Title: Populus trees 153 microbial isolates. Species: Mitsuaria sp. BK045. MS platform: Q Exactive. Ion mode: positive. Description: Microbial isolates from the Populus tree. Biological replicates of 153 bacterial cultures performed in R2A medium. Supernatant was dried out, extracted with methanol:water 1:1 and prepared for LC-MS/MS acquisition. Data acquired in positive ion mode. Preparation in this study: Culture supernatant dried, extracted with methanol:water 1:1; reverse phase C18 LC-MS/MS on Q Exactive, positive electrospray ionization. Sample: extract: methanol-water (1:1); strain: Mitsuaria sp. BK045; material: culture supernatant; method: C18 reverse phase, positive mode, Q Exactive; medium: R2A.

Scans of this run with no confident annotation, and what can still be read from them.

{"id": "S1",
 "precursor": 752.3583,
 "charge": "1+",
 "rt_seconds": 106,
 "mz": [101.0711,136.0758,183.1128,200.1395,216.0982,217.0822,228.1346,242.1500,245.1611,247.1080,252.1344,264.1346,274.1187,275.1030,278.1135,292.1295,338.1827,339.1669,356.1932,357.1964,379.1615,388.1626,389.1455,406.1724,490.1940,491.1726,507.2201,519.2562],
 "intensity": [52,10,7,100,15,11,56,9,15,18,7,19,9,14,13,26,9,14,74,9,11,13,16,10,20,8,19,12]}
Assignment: By mass alone: 136.0758 C8H10NO+, 101.0711 C4H9N2O+. Tentative formulas, best first: C31H54N5O16+ (100% of fragment height).

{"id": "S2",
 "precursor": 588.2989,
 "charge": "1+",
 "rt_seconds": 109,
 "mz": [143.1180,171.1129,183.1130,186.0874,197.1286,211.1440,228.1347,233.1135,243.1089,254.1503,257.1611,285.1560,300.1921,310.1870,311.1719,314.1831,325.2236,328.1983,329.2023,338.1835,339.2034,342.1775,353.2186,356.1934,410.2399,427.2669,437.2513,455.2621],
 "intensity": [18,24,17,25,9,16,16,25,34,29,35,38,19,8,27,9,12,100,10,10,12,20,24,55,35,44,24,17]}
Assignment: By mass alone: 171.1129 C8H15N2O2+, 143.1180 C7H15N2O+.

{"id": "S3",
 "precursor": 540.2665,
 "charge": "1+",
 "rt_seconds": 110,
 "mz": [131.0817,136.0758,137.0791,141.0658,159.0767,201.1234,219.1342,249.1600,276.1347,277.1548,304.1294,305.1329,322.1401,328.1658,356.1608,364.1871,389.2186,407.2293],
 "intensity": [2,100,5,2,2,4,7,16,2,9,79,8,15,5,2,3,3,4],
 "ion": ["","C8H10NO+","","","","","C9H19N2O4+","C14H21N2O2+","","C15H21N2O3+","C15H18N3O4+","","C15H20N3O5+","C18H22N3O3+","","","",""]}
Assignment: Tentative composition C24H38N5O9+. Estimated probability 0.53.

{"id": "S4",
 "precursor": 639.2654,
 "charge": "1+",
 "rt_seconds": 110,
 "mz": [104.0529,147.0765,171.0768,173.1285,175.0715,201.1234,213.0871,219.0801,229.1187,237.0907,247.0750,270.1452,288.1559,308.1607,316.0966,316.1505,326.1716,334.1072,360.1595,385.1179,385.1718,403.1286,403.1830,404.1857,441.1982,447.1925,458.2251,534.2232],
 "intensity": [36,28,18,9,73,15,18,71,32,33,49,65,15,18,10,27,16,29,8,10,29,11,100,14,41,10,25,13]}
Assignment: By mass alone: 173.1285 C8H17N2O2+, 171.0768 C7H11N2O3+, 147.0765 C5H11N2O3+.

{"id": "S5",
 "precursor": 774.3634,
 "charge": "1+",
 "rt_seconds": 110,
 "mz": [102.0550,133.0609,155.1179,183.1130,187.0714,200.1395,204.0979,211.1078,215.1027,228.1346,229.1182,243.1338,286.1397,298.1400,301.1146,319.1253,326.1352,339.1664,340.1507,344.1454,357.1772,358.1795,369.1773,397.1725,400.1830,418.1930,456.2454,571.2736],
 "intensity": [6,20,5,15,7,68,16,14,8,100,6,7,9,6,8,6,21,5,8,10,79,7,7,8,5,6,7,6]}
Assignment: By mass alone: 155.1179 C8H15N2O+, 102.0550 C4H8NO2+.

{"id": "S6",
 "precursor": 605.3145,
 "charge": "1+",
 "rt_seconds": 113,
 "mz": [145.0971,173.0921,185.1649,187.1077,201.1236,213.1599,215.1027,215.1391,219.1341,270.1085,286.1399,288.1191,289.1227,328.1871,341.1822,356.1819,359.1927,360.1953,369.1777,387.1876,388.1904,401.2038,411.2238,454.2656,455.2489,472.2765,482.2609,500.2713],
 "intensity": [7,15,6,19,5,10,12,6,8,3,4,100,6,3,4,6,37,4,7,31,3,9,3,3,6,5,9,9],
 "ion": ["C6H13N2O2+","C7H13N2O3+","C10H21N2O+","C8H15N2O3+","C9H17N2O3+","C11H21N2O2+","C9H15N2O4+","C10H19N2O3+","C9H19N2O4+","","C12H20N3O5+","C11H18N3O6+","","","","C16H26N3O6+","","","C16H25N4O6+","","","C17H29N4O7+","","","","","","C22H38N5O8+"]}
Assignment: C25H45N6O11+; most likely C25H44N6O11 as [M+H]+. No structure assigned. Estimated probability 0.79.

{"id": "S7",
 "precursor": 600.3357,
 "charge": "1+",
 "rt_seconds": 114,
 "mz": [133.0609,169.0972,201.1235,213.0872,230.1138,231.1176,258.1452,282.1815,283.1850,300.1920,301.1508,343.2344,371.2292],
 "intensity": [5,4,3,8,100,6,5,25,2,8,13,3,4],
 "ion": ["C4H9N2O3+","C8H13N2O2+","","C9H13N2O4+","C9H16N3O4+","","C11H20N3O4+","C14H24N3O3+","","C14H26N3O4+","C12H21N4O5+","",""]}
Assignment: Tentative composition C26H46N7O9+. Another ion of the same compound would help confirm this. Estimated probability 0.59.

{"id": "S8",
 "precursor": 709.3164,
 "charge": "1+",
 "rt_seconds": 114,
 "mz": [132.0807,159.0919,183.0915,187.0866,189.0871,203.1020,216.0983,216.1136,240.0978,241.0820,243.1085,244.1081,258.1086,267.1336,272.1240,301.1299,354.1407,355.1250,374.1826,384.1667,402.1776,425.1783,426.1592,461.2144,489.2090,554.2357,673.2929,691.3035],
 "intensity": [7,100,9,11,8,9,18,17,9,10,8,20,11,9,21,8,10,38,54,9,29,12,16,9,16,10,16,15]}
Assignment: By mass alone: 159.0919 C10H11N2+, 132.0807 C9H10N+.

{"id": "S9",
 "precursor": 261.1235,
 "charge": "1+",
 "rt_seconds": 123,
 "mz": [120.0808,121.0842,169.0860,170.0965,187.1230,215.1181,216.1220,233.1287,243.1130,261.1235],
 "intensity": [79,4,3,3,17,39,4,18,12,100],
 "ion": ["C8H10N+","","","C12H12N+ loss of C2H5NO3","C12H15N2+ loss of C2H2O3","C13H15N2O+ loss of CH2O2","","C13H17N2O2+ loss of CO","C14H15N2O2+ loss of H2O","precursor"]}
Assignment: [M+H]+ of C14H16N2O3; probably cyclo(-L-Phe-D-6-Hyp), O=C1C(Cc2ccccc2)N=C(O)C2(O)CCCN12 or a near isomer. Likely class: Carboxylic acids and derivatives. Estimated probability 0.72.
Ranked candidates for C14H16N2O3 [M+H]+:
- 0.30 cyclo(Phe-4-Hyp), O=C1C(Cc2ccccc2)N=C(O)C2CC(O)CN12
- 0.22 cyclo(-L-Phe-D-6-Hyp), O=C1C(Cc2ccccc2)N=C(O)C2(O)CCCN12
- 0.08 O=C1NC(Cc2ccccc2)C(=O)N2CCC(O)C12
- 0.06 3S-hydroxylcyclo(S-Pro-S-Phe), O=C1NC(Cc2ccccc2)C(=O)N2C(O)CCC12
- 0.34 other

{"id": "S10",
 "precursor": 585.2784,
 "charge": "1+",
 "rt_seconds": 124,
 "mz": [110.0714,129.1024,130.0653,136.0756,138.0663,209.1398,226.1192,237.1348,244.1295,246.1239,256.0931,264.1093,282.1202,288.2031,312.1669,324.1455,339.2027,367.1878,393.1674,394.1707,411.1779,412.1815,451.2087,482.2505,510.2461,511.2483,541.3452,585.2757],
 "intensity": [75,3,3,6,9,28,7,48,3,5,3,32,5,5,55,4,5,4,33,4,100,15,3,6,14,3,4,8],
 "ion": ["C5H8N3+","","","C8H10NO+","C6H8N3O+","C10H17N4O+","C10H16N3O3+","C11H17N4O2+","","C13H16N3O2+","","C11H14N5O3+","C11H16N5O4+","C12H26N5O3+","C13H22N5O4+","","C16H27N4O4+","","","","C20H23N6O4+","","","C24H32N7O4+","C25H32N7O5+ loss of C2H5NO2","","","precursor"]}
Assignment: Tentative composition C27H37N8O7+. Estimated probability 0.56.

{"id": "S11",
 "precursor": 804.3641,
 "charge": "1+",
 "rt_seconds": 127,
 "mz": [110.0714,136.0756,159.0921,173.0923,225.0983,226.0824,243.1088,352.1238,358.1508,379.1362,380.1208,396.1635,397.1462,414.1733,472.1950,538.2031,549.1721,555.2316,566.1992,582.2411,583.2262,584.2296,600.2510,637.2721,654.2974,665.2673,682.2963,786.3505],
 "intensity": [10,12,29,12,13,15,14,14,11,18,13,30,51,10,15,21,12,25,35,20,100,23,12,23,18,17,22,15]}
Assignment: By mass alone: 173.0923 C7H13N2O3+, 159.0921 C10H11N2+, 136.0756 C8H10NO+, 110.0714 C5H8N3+.

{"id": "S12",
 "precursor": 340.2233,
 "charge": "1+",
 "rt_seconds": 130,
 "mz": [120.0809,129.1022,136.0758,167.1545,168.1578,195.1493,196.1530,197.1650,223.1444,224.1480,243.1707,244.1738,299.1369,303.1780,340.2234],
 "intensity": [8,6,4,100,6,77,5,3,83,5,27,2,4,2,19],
 "ion": ["C8H10N+","C6H13N2O+","","C10H19N2+","","C11H19N2O+","","","C12H19N2O2+","","C12H23N2O3+ loss of C5H7NO","","","","precursor"]}
Assignment: Tentative composition C17H30N3O4+. Estimated probability 0.78.

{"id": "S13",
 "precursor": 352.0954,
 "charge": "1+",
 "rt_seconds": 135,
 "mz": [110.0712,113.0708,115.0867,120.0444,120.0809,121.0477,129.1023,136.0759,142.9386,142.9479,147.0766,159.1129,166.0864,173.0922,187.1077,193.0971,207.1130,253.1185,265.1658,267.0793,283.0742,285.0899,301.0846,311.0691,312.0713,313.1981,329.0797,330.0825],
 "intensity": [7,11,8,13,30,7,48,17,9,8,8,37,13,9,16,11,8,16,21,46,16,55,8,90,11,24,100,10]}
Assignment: By mass alone: 173.0922 C7H13N2O3+, 147.0766 C5H11N2O3+, 136.0759 C8H10NO+, 129.1023 C6H13N2O+, 120.0809 C8H10N+, 115.0867 C5H11N2O+, 113.0708 C5H9N2O+, 110.0712 C5H8N3+.

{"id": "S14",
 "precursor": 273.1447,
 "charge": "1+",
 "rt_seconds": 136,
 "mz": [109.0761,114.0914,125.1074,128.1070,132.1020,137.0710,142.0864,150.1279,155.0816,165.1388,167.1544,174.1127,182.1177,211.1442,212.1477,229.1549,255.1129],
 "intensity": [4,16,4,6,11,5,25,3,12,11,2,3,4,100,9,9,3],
 "ion": ["C6H9N2+","C6H12NO+","","C7H14NO+","C6H14NO2+","C7H9N2O+","C7H12NO2+","","C7H11N2O2+","C10H17N2+","","","C10H16NO2+ loss of C2H5NO3","C11H19N2O2+ loss of CH2O3","","C11H21N2O3+ loss of CO2",""]}
Assignment: C12H21N2O5+; most likely C12H20N2O5 as [M+H]+. No structure assigned. Likely class: Carboxylic acids and derivatives. Estimated probability 0.74.

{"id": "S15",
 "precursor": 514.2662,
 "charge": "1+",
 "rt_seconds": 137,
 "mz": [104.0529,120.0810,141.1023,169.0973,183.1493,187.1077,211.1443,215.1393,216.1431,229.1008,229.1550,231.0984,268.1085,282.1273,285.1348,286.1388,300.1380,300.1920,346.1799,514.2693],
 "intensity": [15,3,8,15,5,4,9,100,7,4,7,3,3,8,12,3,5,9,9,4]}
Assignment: By mass alone: 169.0973 C8H13N2O2+, 141.1023 C7H13N2O+.
